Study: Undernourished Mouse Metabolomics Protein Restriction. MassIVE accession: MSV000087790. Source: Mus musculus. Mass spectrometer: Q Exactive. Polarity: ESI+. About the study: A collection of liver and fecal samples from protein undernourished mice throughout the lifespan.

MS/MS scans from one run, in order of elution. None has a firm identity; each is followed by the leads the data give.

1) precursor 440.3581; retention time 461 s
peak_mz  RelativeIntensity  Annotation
57.0701  28  C4H9+
71.0856  28  C5H11+
73.0648  7  C4H9O+
85.1011  23  C6H13+
89.0596  100  C4H9O2+
133.0859  44  C6H13O3+
177.1117  15  C8H17O4+
229.2163  14  C14H29O2+
283.1746  16  C12H27O7+ loss of C10H23N
423.3311  41  C22H47O7+ loss of NH3
Tentatively CCCCCCCCCCOCCOCCOCCOCCOCCOCCO or a related isomer (C22H46O7, [M+NH4]+).
Possible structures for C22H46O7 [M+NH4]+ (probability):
CCCCCCCCCCOCCOCCOCCOCCOCCOCCO: 63%
CC(C)CCCCCCCOCCOCCOCCOCCOCCOCCO: 6%
something else: 31%

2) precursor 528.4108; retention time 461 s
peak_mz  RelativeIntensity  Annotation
57.0701  32  C4H9+
71.0855  22  C5H11+
85.1011  24  C6H13+
89.0597  100  C4H9O2+
133.0859  44  C6H13O3+
177.1122  20  C8H17O4+
229.2157  13  C14H29O2+
339.2888  11
387.2887  22
511.3834  24  C26H55O9+ loss of NH3
Tentatively CCCCCCCCCCOCCOCCOCCOCCOCCOCCOCCOCCO or a related isomer (C26H54O9, [M+NH4]+). Likely class: Organooxygen compounds.
Possible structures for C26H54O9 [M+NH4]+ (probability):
CCCCCCCCCCOCCOCCOCCOCCOCCOCCOCCOCCO: 69%
something else: 31%

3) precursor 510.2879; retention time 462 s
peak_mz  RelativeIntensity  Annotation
81.0697  6  C6H9+
95.0856  10  C7H11+
123.0804  6  C8H11O+
126.0219  28  C2H8NO3S+
149.0960  10  C10H13O+
151.0753  100  C9H11O2+
184.0736  5
191.1066  15  C12H15O2+
360.2199  8  C18H34NO4S+ loss of C9H10O2
510.2882  21  C27H44NO6S+ (precursor)
Best ion formula, uncertain: C27H44NO6S+.

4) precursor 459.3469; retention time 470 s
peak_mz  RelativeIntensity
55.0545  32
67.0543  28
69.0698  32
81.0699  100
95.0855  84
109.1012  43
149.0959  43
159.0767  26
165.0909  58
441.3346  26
Mass differences fit H2O to 441.3346. Small ions: 159.0767 C6H11N2O3+, 149.0959 C10H13O+, 109.1012 C8H13+, 95.0855 C7H11+, 81.0699 C6H9+, 69.0698 C5H9+, 67.0543 C5H7+, 55.0545 C4H7+.

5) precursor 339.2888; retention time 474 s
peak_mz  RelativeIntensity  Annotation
55.0545  50  C4H7+
57.0337  33  C3H5O+
67.0543  53  C5H7+
69.0699  57  C5H9+
81.0698  64  C6H9+
83.0853  39  C6H11+
95.0855  64  C7H11+
116.9719  68
174.9899  38
339.2888  100  C21H39O3+ (precursor)
Ion formula C21H39O3+; adduct and structure open. Likely class: Glycerolipids. May be an in-source fragment.

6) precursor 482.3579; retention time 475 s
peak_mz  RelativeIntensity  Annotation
60.0809  11  C3H10N+
71.0729  3
86.0963  27  C5H12N+
104.1069  100  C5H14NO+
124.9998  14  C2H6O4P+
151.0752  19  C9H11O2+
184.0732  14  C5H15NO4P+
482.3593  29  C24H53NO6P+ (precursor)
A weak lead: LPC O-16:0, C24H52NO6P, [M+H]+.

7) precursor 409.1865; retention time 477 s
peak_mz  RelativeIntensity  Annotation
67.0543  66  C5H7+
79.0542  81  C6H7+
81.0699  64  C6H9+
91.0541  100  C7H7+
93.0699  64  C7H9+
102.9670  75
105.0699  97  C8H9+
117.0697  62  C9H9+
119.0853  69  C9H11+
131.0856  72  C10H11+
Best ion formula, uncertain: C21H29O8+. The call may need more than this one scan.

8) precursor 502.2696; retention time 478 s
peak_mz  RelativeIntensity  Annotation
67.0542  45  C5H7+
69.0699  64  C5H9+
71.0853  43  C5H11+
81.0697  52  C6H9+
85.1011  28  C6H13+
93.0697  42  C7H9+
95.0854  72  C7H11+
121.1009  29  C9H13+
313.2742  37  C19H37O3+ loss of C4H9KNO3P
459.2269  100  C21H41KO6P+ loss of C2H5N
Best ion formula, uncertain: C23H46KNO6P+. Another ion of the same compound would help confirm this.

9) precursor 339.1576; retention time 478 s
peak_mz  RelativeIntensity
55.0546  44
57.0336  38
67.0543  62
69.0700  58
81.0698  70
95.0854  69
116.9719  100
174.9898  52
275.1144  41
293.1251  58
Small ions: 95.0854 C7H11+, 81.0698 C6H9+, 69.0700 C5H9+, 67.0543 C5H7+, 57.0336 C3H5O+, 55.0546 C4H7+.

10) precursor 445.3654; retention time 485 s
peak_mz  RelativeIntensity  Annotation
81.0698  14  C6H9+
119.0491  12  C8H7O+
123.0439  14  C7H7O2+
136.0756  66
137.0793  18
149.0960  100  C10H13O+
165.0544  51  C9H9O3+
165.0909  56  C10H13O2+
182.0810  58
183.0845  19
Likely formula C29H48O3 ([M+H]+, ion C29H49O3+). Likely class: Prenol lipids.

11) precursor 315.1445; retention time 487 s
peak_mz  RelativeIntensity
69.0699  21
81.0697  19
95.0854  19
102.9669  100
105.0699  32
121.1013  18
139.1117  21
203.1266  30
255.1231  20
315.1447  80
Mass differences fit C2H4O2 to 255.1231, C6H8O6 to 139.1117. Small ions: 139.1117 C9H15O+, 121.1013 C9H13+, 105.0699 C8H9+, 95.0854 C7H11+, 81.0697 C6H9+, 69.0699 C5H9+. Candidate ion formulas, none certain: C16H27O2S2+ (score 0.25, explains 89%).

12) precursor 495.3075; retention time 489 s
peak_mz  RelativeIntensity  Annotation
57.0336  13  C3H5O+
67.0543  12  C5H7+
69.0699  9  C5H9+
81.0697  17  C6H9+
95.0854  12  C7H11+
98.9841  100  H4O4P+
104.1068  9
155.0104  81  C3H8O5P+
173.0208  22  C3H10O6P+
229.0468  16  C6H14O7P+
Likely formula C24H47O8P ([M+H]+, ion C24H48O8P+).

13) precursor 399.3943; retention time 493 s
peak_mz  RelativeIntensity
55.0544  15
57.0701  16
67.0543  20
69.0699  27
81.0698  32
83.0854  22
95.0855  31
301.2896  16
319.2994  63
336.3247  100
Small ions: 95.0855 C7H11+, 83.0854 C6H11+, 81.0698 C6H9+, 69.0699 C5H9+, 67.0543 C5H7+, 57.0701 C4H9+, 55.0544 C4H7+. Candidate ion formulas, none certain: C24H51N2O2+ (score 0.43, explains 80%).

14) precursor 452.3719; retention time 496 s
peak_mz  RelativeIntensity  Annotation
57.0700  4  C4H9+
81.0698  11  C6H9+
95.0855  5  C7H11+
109.0646  6  C7H9O+
109.1011  5  C8H13+
137.0596  100  C8H9O2+
177.0909  4  C11H13O2+
191.1061  6  C12H15O2+
399.3282  4
417.3361  24  C27H45O3+ loss of H2O + NH3
Best ion formula, uncertain: C27H50NO4+.

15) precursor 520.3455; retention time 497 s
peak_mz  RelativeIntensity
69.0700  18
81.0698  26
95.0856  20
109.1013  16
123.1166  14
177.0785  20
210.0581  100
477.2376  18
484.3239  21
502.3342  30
Mass differences fit H2O to 502.3342, 2 H2O to 484.3239. Candidate ion formulas, none certain: C30H50NO4S+ (score 0.74, explains 95%). Assuming C30H50NO4S+: fragments: 502.3342 C30H48NO3S+, 484.3239 C30H46NO2S+, 210.0581 C10H12NO2S+, 123.1166 C9H15+, 109.1013 C8H13+, 95.0856 C7H11+, 81.0698 C6H9+, 69.0700 C5H9+.

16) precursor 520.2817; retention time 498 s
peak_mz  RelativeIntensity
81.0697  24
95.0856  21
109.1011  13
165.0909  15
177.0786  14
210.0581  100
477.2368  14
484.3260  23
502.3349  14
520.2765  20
Small ions: 109.1011 C8H13+, 95.0856 C7H11+, 81.0697 C6H9+.

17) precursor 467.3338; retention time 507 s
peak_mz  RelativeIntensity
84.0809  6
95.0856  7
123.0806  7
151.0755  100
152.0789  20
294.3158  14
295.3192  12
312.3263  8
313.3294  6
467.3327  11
Probably LPE O-18:1, C23H48NO6P, as [M+H]+. The selected precursor is its M+1 isotope peak.

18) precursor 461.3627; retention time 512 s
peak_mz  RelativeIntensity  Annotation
55.0546  54  C4H7+
69.0699  95  C5H9+
81.0699  96  C6H9+
83.0855  56  C6H11+
95.0856  72  C7H11+
109.1013  50  C8H13+
139.0755  44  C8H11O2+
165.0550  40  C9H9O3+
165.0910  100  C10H13O2+
179.0705  47  C10H11O3+
Ion formula C29H49O4+; adduct and structure open. A better scan would help confirm this.

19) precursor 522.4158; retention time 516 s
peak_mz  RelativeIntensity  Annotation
69.0699  15  C5H9+
81.0697  15  C6H9+
95.0855  13  C7H11+
104.1071  12
149.0968  12  C10H13O+
165.0911  100  C10H13O2+
184.0731  19  C9H12O4+•
205.1229  13  C13H17O2+
441.3347  47  C29H45O3+ loss of C2H11NO2
459.3467  74  C29H47O4+ loss of C2H9NO
Ion formula C31H56NO5+; adduct and structure open. A better scan would help confirm this.

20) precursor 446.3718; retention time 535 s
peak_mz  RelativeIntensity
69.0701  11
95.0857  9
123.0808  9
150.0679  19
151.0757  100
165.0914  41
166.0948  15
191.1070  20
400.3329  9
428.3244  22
Best ion formula, uncertain: C29H49O3+. The selected precursor is its M+1 isotope peak.

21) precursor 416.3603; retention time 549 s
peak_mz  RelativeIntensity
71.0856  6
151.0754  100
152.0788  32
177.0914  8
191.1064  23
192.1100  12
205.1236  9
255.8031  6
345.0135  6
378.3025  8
Best ion formula, uncertain: C28H47O2+. The selected precursor is its M+1 isotope peak.
